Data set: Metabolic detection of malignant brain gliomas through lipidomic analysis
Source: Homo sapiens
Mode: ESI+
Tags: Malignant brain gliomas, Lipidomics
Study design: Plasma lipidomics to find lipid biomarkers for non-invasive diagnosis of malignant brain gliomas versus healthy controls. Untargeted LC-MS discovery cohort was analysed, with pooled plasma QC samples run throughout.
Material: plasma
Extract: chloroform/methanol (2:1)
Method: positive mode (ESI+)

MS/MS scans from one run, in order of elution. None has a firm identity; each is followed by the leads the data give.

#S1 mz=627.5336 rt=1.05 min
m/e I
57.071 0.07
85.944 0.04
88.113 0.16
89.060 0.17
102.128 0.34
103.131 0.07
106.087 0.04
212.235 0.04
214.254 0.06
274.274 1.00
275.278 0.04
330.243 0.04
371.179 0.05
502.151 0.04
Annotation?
By mass alone: 102.128 C6H16N+, 89.060 C4H9O2+, 88.113 C5H14N+, 57.071 C4H9+. Commonly read as 89.060 (polyethylene glycol unit), though other structures fit. Formula candidates: C36H71N2O6+, score 0.14. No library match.

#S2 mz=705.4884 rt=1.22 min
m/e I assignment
59.061 1.00 C2H7N2+
69.071 0.01
80.888 0.01
88.113 0.03
89.060 0.06 C4H9O2+
102.128 0.27 C6H16N+
103.132 0.02
117.091 0.01
133.086 0.02
161.800 0.01
205.177 0.01
245.835 0.01
357.280 0.07 C24H37O2+
358.280 0.02
440.157 0.02
610.660 0.01
668.574 0.02
705.492 0.13 C36H69N2O11+ (precursor)
What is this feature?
Best ion formula, uncertain: C36H69N2O11+. Another ion of the same compound would help confirm this. (p = 0.55)

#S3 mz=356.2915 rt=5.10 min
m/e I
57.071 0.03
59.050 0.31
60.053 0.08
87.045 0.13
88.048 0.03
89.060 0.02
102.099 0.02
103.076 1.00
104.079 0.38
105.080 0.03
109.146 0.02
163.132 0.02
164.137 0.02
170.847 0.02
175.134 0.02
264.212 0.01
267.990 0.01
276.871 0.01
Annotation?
By mass alone: 103.076 C5H11O2+, 87.045 C4H7O2+, 59.050 C3H7O+. Formula: undetermined. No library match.

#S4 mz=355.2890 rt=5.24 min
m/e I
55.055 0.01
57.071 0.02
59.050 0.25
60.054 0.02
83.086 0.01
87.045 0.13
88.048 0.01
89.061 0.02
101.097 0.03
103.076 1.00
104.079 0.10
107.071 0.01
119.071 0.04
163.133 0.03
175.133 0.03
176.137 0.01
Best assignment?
Likely formula C17H36O6 ([M+NH4]+, ion C17H40NO6+). The selected precursor is its M+1 isotope peak. (p = 0.80)

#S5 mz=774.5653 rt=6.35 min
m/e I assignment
86.097 0.15 C5H12N+
125.000 0.11 C2H6O4P+
153.135 0.03
184.074 1.00 C5H15NO4P+
427.840 0.04
439.392 0.03
439.454 0.03
450.302 0.04
774.562 0.04 C42H81NO9P+ (precursor)
What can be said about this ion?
Likely formula C42H80NO9P ([M+H]+, ion C42H81NO9P+). Likely class: Glycerophospholipids. (p = 0.85)

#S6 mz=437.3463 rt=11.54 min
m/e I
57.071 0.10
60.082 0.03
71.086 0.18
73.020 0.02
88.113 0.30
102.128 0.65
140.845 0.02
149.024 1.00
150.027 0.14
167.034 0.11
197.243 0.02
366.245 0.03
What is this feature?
The ion is C26H46NO4+. Likely class: Benzene and substituted derivatives. The selected precursor is its M+1 isotope peak. (p = 0.97)
